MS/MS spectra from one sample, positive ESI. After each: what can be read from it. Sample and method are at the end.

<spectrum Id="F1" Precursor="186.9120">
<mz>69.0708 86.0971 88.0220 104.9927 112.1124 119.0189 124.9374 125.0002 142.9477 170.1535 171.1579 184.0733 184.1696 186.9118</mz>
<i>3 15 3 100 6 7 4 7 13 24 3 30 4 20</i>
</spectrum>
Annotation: Formula: undetermined. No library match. The spectrum may be mixed. Retention time: 77 s. Energy setting: 30.

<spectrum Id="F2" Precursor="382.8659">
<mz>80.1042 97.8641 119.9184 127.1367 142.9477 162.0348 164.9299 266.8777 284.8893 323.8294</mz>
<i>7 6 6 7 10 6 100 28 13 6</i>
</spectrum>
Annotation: Reads as inorganic or metal-containing ion. Retention time: 79 s. Energy setting: 30.

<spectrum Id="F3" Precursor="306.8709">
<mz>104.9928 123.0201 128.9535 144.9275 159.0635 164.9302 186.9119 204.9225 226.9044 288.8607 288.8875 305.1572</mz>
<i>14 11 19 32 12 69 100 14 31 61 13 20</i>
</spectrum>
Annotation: Reads as inorganic or metal-containing ion. Retention time: 79 s. Energy setting: 30.

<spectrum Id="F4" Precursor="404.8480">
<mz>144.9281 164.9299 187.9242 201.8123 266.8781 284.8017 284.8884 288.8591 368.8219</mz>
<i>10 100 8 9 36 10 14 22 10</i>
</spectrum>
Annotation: Reads as inorganic or metal-containing ion. Retention time: 79 s. Energy setting: 30.

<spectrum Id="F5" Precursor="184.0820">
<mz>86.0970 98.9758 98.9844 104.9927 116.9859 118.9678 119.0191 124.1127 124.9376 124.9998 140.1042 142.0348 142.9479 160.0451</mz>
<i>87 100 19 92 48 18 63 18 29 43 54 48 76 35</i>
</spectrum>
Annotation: Neutral losses: C3H6 to 142.0348. Formula: undetermined. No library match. The spectrum may be mixed. Retention time: 80 s. Energy setting: 30.

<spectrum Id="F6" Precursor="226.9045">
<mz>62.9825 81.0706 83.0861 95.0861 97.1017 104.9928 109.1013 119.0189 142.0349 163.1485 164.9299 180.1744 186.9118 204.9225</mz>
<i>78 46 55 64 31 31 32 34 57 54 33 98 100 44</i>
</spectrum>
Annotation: Formula: undetermined. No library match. Retention time: 80 s. Energy setting: 30.

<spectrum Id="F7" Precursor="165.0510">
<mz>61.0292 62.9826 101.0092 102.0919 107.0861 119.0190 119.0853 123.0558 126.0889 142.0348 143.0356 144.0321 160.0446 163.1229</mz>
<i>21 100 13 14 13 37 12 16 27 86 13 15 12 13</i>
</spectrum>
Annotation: Small ions: 61.0292 C2H5O2+. Formula: undetermined. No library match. The spectrum may be mixed. Retention time: 81 s. Energy setting: 30.

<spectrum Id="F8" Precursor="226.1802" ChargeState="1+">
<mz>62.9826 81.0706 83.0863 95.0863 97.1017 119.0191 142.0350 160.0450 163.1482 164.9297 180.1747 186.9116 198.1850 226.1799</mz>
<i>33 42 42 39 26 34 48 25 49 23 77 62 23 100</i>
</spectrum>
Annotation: Ion formula C13H24NO2+; adduct and structure open. A better scan would help confirm this. Retention time: 82 s. Energy setting: 30.
Assigned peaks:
  226.1799 C13H24NO2+ (precursor)
  180.1747 C12H22N+ (loss of CH2O2)
  163.1482 C12H19+ (loss of CH5NO2)
  97.1017 C7H13+
  95.0863 C7H11+
  83.0863 C6H11+
  81.0706 C6H9+
Structure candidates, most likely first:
  13-amino-13-oxotridecanoic acid, NC(=O)CCCCCCCCCCCC(=O)O as [M+H-H2O]+ (in silico), p=0.07
  12-cyanododecanoic acid, N#CCCCCCCCCCCCC(=O)O as [M+H]+, p=0.03
  other, p=0.90

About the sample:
Source: Homo sapiens
Mass spectrometer: Thermo Q Exactive Orbitrap
Study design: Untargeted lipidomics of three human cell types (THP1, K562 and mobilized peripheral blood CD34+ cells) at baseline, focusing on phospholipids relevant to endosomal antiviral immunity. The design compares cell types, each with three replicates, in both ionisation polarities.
Run details: strain: mobilized peripheral blood CD34+ cells; material: cultured cells; chromatography: Reversed phase; ACQUITY UPLC HSS T3 (150 x 2.1mm,1.8um); group: mPB-CD34+
Dataset: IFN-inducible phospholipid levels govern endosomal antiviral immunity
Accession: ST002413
